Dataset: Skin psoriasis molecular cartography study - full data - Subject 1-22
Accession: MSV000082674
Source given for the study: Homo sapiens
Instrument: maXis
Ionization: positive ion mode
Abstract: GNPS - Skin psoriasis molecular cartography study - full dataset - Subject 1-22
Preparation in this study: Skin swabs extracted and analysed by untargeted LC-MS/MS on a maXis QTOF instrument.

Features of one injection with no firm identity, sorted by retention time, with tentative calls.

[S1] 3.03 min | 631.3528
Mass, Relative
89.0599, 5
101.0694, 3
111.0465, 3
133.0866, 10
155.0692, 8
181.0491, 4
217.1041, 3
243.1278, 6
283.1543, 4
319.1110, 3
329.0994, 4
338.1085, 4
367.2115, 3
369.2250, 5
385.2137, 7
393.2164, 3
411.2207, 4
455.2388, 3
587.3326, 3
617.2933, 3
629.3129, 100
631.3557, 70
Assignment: Ion formula probably C28H55O15+. Another ion of the same compound would help confirm this.

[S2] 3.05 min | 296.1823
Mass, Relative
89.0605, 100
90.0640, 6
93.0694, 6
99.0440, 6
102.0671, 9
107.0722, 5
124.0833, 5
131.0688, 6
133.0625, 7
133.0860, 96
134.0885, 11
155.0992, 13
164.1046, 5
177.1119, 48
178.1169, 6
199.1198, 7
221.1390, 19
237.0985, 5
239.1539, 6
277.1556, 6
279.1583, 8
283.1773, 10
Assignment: Fragments with one fitting formula: 93.0694 C7H9+, 89.0605 C4H9O2+. Possible markers: 89.0605 (polyethylene glycol unit).

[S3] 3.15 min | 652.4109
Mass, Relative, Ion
89.0593, 4, C4H9O2+ (piece *CCOCCO)
133.0857, 19, C6H13O3+ (piece *CCOCCOCCO)
134.0886, 1, 
177.1120, 6, C8H17O4+ (piece *CCOCCOCCOCCO)
181.0468, 1, 
221.1355, 1, 
236.1368, 1, 
307.1519, 3, C17H23O5+
309.1695, 1, C17H25O5+
325.1640, 1, C17H25O6+
335.1812, 1, C26H23+
337.1048, 4, 
365.1953, 1, 
367.1711, 1, 
367.2081, 2, 
368.2216, 1, 
369.2219, 2, 
393.1896, 1, 
635.3852, 23, C28H59O15+ loss of NH3
636.3918, 5, 
637.3885, 2, 
652.4107, 100, C28H62NO15+ (precursor)
Assignment: [M+NH4]+ of C28H58O15, probably HO-PEG14-OH, OCCOCCOCCOCCOCCOCCOCCOCCOCCOCCOCCOCCOCCOCCO. Likely class: Organooxygen compounds.
Structure candidates for C28H58O15 [M+NH4]+, most likely first: HO-PEG14-OH, OCCOCCOCCOCCOCCOCCOCCOCCOCCOCCOCCOCCOCCOCCO 74% | something else 26%

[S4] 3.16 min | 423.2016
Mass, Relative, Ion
161.0624, 4, 
162.0645, 4, 
163.0741, 5, C10H11O2+
167.0699, 100, C9H11O3+
167.1029, 5, 
168.0730, 5, 
177.0898, 5, C11H13O2+
181.0843, 7, 
187.0751, 3, 
193.0844, 17, C11H13O3+
207.1027, 4, 
219.1018, 3, 
223.1010, 4, 
253.1378, 4, 
355.1540, 7, C21H23O5+ loss of CH8O3
356.1543, 6, 
379.2176, 4, 
387.1771, 15, C22H27O6+ loss of 2 H2O
405.1875, 14, C22H29O7+ loss of H2O
421.1837, 4, 
421.2342, 6, 
423.1990, 12, C22H31O8+ (precursor)
Assignment: Tentatively 5,5'-Dimethoxysecoisolariciresinol, COc1cc(CC(CO)C(CO)Cc2cc(OC)c(O)c(OC)c2)cc(OC)c1O (C22H30O8, [M+H]+).
Structure candidates for C22H30O8 [M+H]+, most likely first: 5,5'-Dimethoxysecoisolariciresinol, COc1cc(CC(CO)C(CO)Cc2cc(OC)c(O)c(OC)c2)cc(OC)c1O 50% | COc1cc(CC(O)C(O)CC(O)CCc2cc(OC)c(O)c(OC)c2)ccc1O 4% | something else 46%

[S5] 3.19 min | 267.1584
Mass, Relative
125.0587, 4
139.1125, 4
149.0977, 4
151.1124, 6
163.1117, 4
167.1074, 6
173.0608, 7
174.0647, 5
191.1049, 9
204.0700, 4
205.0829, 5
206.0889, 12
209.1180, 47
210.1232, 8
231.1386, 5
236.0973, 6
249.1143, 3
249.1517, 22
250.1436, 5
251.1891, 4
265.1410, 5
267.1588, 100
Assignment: Likely formula C15H22O4 ([M+H]+, ion C15H23O4+).

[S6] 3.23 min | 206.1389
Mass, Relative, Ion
99.0780, 4, 
115.0607, 6, 
115.0804, 5, 
117.0768, 5, 
125.0977, 17, 
126.0993, 6, 
128.0779, 4, 
143.1144, 4, 
146.0609, 4, 
161.0714, 3, 
162.1408, 4, 
169.1194, 5, 
171.1030, 18, 
173.0614, 5, 
174.0621, 3, 
177.0602, 3, 
188.0696, 4, 
189.0512, 6, 
189.1126, 100, C9H17O4+ loss of NH3
190.1164, 8, 
206.1357, 6, 
Assignment: Tentatively Azelaic acid, O=C(O)CCCCCCCC(=O)O (C9H16O4, [M+NH4]+). This scan alone may not settle the call.
Structure candidates for C9H16O4 [M+NH4]+, most likely first: Azelaic acid, O=C(O)CCCCCCCC(=O)O 62% | Nonate, CCCCCC(CC(=O)O)C(=O)O 3% | something else 35%

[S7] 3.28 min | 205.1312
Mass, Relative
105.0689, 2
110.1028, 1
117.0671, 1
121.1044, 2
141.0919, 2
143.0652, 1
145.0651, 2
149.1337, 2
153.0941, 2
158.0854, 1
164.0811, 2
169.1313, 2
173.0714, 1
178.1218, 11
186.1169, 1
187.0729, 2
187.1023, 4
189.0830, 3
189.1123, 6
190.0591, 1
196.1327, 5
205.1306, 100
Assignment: The ion is C10H18N2NaO+. This scan alone may not settle the call.

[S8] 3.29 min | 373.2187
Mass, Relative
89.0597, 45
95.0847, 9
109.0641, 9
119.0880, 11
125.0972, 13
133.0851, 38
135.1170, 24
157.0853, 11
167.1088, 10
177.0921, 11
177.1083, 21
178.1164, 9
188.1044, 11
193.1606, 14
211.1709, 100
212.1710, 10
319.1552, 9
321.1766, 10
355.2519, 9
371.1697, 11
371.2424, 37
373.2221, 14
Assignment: The ion is C19H33O7+. This scan alone may not settle the call.

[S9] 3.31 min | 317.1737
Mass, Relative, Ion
105.0342, 13, C7H5O+
107.0493, 100, C7H7O+
108.0523, 16, 
133.0644, 22, C9H9O+
134.0648, 9, 
143.1049, 7, 
147.0812, 15, C10H11O+
149.0610, 37, 
150.0637, 20, 
177.0894, 8, 
187.1093, 18, 
191.1054, 9, C12H15O2+
227.1255, 10, 
245.1517, 8, C16H21O2+ loss of C3H4O2
263.1636, 11, C16H23O3+ loss of C3H2O
281.1597, 20, 
282.1513, 7, 
283.1553, 9, 
299.1510, 10, 
299.1896, 9, 
301.1651, 13, 
301.1968, 9, 
Assignment: Likely formula C19H24O4 ([M+H]+, ion C19H25O4+).

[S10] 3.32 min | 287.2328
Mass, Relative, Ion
184.1698, 100, C11H22NO+ (piece *CCCNC(=O)CCCCCCC)
185.1729, 10, 
287.2324, 17, C15H31N2O3+ (precursor)
Assignment: [M+H]+ of C15H30N2O3, probably carboxymethyl-dimethyl-[3-(octanoylamino)propyl]azanium, CCCCCCCC(=O)NCCC[N+](C)(C)CC(=O)[O-].
Structure candidates for C15H30N2O3 [M+H]+, most likely first: carboxymethyl-dimethyl-[3-(octanoylamino)propyl]azanium, CCCCCCCC(=O)NCCC[N+](C)(C)CC(=O)[O-] 82% | something else 18%

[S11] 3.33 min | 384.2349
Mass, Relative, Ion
89.0603, 75, C4H9O2+
102.0640, 16, 
133.0861, 100, C6H13O3+
143.1080, 12, 
155.1039, 14, 
165.0909, 10, C10H13O2+
177.1134, 77, C11H15NO+•
195.0996, 15, 
199.0990, 11, C13H13NO+•
199.1169, 11, 
205.1318, 10, 
221.1352, 15, 
247.0907, 11, 
283.1724, 10, 
325.1672, 10, 
327.1981, 11, 
349.1911, 11, 
365.2177, 10, 
365.2460, 12, 
382.1846, 13, 
382.2251, 29, 
384.2404, 21, C20H34NO6+ (precursor)
Assignment: Ion formula probably C20H34NO6+. This scan alone may not settle the call.

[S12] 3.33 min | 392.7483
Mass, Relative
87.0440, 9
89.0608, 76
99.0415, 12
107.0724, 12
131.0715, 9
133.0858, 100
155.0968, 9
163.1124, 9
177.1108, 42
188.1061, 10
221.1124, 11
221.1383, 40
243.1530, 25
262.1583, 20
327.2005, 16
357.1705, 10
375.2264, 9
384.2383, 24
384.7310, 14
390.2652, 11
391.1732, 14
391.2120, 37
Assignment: Fragments with one fitting formula: 163.1124 C11H15O+, 89.0608 C4H9O2+, 87.0440 C4H7O2+. Possible markers: 89.0608 (polyethylene glycol unit).

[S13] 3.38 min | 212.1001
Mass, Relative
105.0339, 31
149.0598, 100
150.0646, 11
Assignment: [M+H]+ of C11H14O4, probably 2-(2-Hydroxyethoxy)ethyl benzoate, O=C(OCCOCCO)c1ccccc1. The selected precursor is its M+1 isotope peak.

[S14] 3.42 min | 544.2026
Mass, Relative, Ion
89.0600, 3, 
133.0867, 5, C6H13O3+
155.0699, 3, 
181.0492, 100, C9H9O4+
182.0513, 9, 
185.0820, 16, C9H13O4+
199.0605, 10, C9H11O5+
325.0892, 5, C15H17O8+
343.1022, 20, C15H19O9+
527.1717, 3, 
Assignment: [M+NH4]+ of C24H30O13; a weak lead is COc1cc(C(=O)OCC2OC(Oc3cc(OC)c(OC)c(OC)c3)C(O)C(O)C2O)cc(OC)c1O or something close to it. Likely class: Tannins.
Structure candidates for C24H30O13 [M+NH4]+, most likely first: COc1cc(C(=O)OCC2OC(Oc3cc(OC)c(OC)c(OC)c3)C(O)C(O)C2O)cc(OC)c1O 38% | something else 62%

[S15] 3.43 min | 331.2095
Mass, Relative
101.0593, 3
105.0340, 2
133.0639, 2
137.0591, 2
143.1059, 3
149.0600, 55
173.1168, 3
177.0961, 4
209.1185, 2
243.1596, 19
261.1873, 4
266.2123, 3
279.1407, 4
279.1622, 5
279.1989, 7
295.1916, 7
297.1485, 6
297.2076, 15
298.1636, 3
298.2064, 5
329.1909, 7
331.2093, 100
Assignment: The ion is C15H32NaO6+. Another ion of the same compound would help confirm this.
